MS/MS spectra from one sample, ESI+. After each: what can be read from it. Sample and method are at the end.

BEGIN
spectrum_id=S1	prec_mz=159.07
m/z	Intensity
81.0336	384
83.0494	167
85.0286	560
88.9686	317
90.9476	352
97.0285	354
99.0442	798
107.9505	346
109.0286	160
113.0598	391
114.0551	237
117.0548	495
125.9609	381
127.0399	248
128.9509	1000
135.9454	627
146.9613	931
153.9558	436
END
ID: Low-mass fragments fit 83.0494 C5H7O+. Eluted at 1.2 min.

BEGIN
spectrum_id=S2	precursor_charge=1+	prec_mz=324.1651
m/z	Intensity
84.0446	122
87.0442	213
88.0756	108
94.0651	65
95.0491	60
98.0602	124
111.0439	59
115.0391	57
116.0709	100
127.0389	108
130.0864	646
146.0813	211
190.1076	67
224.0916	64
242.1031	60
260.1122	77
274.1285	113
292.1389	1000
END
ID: Low-mass fragments fit 146.0813 C6H12NO3+, 130.0864 C6H12NO2+, 116.0709 C5H10NO2+, 115.0391 C5H7O3+, 111.0439 C6H7O2+, 98.0602 C5H8NO+, 95.0491 C6H7O+, 94.0651 C6H8N+, 88.0756 C4H10NO+, 87.0442 C4H7O2+, 84.0446 C4H6NO+. Eluted at 1.2 min.

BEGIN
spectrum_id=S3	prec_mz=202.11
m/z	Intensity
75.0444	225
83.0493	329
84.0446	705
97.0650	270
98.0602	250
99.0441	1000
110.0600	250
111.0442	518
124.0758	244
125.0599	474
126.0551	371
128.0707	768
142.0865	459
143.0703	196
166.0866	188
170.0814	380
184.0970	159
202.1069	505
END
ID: Unassigned. Eluted at 1.3 min.

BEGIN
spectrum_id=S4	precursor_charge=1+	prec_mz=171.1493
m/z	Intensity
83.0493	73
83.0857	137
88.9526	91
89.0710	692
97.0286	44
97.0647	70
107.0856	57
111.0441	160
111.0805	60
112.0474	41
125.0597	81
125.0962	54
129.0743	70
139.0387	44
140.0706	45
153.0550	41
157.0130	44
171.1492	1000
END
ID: Low-mass fragments fit 125.0962 C8H13O+, 111.0805 C7H11O+, 97.0647 C6H9O+, 89.0710 C3H9N2O+, 83.0857 C6H11+, 83.0493 C5H7O+. Eluted at 1.3 min.

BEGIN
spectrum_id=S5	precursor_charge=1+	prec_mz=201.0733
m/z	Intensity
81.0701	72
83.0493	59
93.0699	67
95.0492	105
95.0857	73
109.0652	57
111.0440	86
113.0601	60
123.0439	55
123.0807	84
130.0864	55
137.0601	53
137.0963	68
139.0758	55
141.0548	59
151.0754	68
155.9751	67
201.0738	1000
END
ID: Not annotated. Eluted at 1.3 min.

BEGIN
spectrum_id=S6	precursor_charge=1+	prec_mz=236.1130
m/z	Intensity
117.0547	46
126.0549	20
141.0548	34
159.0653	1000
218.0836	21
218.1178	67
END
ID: Low-mass fragments fit 159.0653 C7H11O4+. Eluted at 1.3 min.

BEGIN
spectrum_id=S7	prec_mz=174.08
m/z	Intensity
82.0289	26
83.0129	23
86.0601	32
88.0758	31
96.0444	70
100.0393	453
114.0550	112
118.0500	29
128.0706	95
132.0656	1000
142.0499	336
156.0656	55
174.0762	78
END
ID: No confident match or formula. Eluted at 1.4 min.

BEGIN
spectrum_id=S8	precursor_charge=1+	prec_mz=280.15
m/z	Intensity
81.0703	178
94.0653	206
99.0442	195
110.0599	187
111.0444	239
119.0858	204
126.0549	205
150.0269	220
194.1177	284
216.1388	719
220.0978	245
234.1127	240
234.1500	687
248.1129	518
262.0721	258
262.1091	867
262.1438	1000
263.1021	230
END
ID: Low-mass fragments fit 126.0549 C6H8NO2+, 119.0858 C9H11+, 110.0599 C6H8NO+, 99.0442 C5H7O2+, 81.0703 C6H9+. Eluted at 1.4 min.

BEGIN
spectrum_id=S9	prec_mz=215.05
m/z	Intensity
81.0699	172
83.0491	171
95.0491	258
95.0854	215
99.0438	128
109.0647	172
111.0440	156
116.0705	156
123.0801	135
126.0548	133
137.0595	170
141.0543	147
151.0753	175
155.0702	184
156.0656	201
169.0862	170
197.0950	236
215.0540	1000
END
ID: Low-mass fragments fit 156.0656 C7H10NO3+, 155.0702 C8H11O3+, 141.0543 C7H9O3+, 126.0548 C6H8NO2+, 123.0801 C8H11O+, 116.0705 C5H10NO2+, 111.0440 C6H7O2+, 109.0647 C7H9O+, 99.0438 C5H7O2+, 95.0854 C7H11+, 95.0491 C6H7O+, 83.0491 C5H7O+, 81.0699 C6H9+. Eluted at 1.4 min.

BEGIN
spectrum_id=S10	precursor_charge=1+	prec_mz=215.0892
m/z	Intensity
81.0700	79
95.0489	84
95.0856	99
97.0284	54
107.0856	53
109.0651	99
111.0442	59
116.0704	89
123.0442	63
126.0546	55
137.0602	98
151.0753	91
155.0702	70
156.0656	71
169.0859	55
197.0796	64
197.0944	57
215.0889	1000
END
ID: Low-mass fragments fit 156.0656 C7H10NO3+, 95.0489 C6H7O+. Eluted at 1.4 min.

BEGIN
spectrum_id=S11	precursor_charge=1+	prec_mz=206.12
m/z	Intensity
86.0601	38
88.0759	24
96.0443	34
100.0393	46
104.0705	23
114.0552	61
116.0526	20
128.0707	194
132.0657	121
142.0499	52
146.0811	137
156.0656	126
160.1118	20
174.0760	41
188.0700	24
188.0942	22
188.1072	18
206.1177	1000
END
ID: Low-mass fragments fit 104.0705 C4H10NO2+, 88.0759 C4H10NO+, 86.0601 C4H8NO+. Eluted at 1.4 min.

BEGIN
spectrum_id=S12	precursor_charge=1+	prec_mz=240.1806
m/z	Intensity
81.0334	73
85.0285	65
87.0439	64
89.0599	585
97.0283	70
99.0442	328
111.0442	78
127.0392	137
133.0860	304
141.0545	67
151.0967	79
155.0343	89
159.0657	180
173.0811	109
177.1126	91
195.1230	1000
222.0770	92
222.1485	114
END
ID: Low-mass fragments fit 151.0967 C6H15O4+. Eluted at 1.5 min.

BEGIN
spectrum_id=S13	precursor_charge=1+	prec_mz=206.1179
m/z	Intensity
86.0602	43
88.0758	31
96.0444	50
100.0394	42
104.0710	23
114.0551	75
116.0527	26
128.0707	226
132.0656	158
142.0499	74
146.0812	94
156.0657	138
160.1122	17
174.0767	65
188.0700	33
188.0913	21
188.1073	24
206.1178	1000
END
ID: Low-mass fragments fit 160.1122 C11H14N+, 128.0707 C6H10NO2+, 114.0551 C5H8NO2+, 100.0394 C4H6NO2+, 96.0444 C5H6NO+, 88.0758 C4H10NO+, 86.0602 C4H8NO+. Eluted at 1.5 min.

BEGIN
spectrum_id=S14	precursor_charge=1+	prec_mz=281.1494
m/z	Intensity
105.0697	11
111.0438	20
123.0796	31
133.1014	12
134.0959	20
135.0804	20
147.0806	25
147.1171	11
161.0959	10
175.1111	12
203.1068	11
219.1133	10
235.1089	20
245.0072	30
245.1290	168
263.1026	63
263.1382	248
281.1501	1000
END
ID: Low-mass fragments fit 135.0804 C9H11O+, 111.0438 C6H7O2+. Eluted at 1.6 min.

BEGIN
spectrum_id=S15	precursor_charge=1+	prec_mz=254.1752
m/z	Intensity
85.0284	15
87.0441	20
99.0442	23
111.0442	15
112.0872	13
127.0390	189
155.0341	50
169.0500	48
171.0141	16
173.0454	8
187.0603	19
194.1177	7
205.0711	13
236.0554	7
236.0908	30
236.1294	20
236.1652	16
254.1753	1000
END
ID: Low-mass fragments fit 127.0390 C6H7O3+, 111.0442 C6H7O2+, 99.0442 C5H7O2+, 87.0441 C4H7O2+, 85.0284 C4H5O2+. Eluted at 1.6 min.

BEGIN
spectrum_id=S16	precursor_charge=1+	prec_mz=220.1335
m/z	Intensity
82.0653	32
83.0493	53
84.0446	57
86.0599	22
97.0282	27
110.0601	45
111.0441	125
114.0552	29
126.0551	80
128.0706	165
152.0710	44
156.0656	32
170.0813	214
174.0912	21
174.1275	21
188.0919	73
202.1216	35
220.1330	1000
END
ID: Low-mass fragments fit 174.1275 C12H16N+, 152.0710 C8H10NO2+, 128.0706 C6H10NO2+, 126.0551 C6H8NO2+, 114.0552 C5H8NO2+, 111.0441 C6H7O2+, 110.0601 C6H8NO+, 97.0282 C5H5O2+, 86.0599 C4H8NO+, 84.0446 C4H6NO+, 83.0493 C5H7O+, 82.0653 C5H8N+. Possible markers: 84.0446 (glutamate or glutamine fragment). Eluted at 1.6 min.

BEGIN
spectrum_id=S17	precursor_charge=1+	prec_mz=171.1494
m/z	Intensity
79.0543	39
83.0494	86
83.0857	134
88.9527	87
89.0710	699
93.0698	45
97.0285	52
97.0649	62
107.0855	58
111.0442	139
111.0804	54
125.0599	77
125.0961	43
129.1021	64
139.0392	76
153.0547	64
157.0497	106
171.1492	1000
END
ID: Low-mass fragments fit 129.1021 C6H13N2O+, 125.0961 C8H13O+, 111.0804 C7H11O+, 97.0649 C6H9O+, 89.0710 C3H9N2O+, 83.0857 C6H11+, 83.0494 C5H7O+. Eluted at 1.6 min.

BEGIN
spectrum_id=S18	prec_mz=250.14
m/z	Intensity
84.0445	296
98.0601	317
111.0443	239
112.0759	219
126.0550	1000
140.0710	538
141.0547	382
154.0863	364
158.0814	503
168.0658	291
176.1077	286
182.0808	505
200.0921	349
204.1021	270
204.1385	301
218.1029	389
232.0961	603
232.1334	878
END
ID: Low-mass fragments fit 158.0814 C7H12NO3+, 154.0863 C8H12NO2+, 141.0547 C7H9O3+, 140.0710 C7H10NO2+, 126.0550 C6H8NO2+, 112.0759 C6H10NO+, 111.0443 C6H7O2+, 98.0601 C5H8NO+, 84.0445 C4H6NO+. Possible markers: 84.0445 (glutamate or glutamine fragment). Eluted at 1.7 min.

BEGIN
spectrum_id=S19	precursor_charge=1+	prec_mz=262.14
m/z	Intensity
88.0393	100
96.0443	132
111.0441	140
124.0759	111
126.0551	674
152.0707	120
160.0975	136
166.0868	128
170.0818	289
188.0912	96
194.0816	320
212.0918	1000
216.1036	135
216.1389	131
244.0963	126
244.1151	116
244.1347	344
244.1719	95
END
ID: Low-mass fragments fit 170.0818 C8H12NO3+, 166.0868 C9H12NO2+, 152.0707 C8H10NO2+, 126.0551 C6H8NO2+, 124.0759 C7H10NO+, 111.0441 C6H7O2+, 96.0443 C5H6NO+, 88.0393 C3H6NO2+. Eluted at 1.7 min.

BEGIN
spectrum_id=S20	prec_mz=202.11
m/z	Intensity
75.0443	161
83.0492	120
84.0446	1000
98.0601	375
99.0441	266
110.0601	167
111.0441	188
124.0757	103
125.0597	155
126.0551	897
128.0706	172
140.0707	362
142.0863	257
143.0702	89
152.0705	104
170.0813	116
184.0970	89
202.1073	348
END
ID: Unassigned. Eluted at 1.7 min.

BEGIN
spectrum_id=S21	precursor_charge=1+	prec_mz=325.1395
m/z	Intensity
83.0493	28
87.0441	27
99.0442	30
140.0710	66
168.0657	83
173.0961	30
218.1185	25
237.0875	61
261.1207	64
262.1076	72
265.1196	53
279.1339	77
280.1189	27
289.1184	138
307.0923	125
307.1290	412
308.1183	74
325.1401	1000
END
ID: Low-mass fragments fit 168.0657 C8H10NO3+, 140.0710 C7H10NO2+, 99.0442 C5H7O2+, 87.0441 C4H7O2+, 83.0493 C5H7O+. Eluted at 1.8 min.

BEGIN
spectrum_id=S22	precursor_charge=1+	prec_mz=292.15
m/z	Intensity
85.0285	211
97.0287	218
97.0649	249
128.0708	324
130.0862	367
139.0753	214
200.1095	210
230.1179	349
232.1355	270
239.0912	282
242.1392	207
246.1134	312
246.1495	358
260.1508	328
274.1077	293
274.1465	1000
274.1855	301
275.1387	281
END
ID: Low-mass fragments fit 130.0862 C6H12NO2+, 128.0708 C6H10NO2+, 97.0649 C6H9O+, 97.0287 C5H5O2+, 85.0285 C4H5O2+. Eluted at 1.8 min.

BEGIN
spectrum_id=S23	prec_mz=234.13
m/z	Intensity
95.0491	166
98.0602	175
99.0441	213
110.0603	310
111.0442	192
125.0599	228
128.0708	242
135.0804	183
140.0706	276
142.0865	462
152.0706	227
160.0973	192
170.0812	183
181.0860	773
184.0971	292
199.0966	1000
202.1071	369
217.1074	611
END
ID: No annotation. Eluted at 1.8 min.

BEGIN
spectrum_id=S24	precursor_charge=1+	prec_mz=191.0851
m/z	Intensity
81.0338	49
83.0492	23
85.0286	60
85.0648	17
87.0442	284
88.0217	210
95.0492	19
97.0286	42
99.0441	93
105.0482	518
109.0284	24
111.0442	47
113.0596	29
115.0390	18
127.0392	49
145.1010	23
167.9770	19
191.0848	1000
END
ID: Low-mass fragments fit 113.0596 C6H9O2+, 99.0441 C5H7O2+, 87.0442 C4H7O2+, 85.0286 C4H5O2+. Eluted at 1.8 min.

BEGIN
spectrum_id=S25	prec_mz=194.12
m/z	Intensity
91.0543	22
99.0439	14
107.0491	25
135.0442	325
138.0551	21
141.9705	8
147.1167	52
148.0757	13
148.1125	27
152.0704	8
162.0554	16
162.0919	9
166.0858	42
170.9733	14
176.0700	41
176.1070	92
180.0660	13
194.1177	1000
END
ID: Not annotated. Eluted at 1.8 min.

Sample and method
Source given for the study: Coral reef
Setting: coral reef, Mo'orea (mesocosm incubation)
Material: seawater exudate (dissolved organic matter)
Dataset: IIN - Coral Reef Metabolites Moorea
Keywords: GNPS, iin, coral reef, Moorea
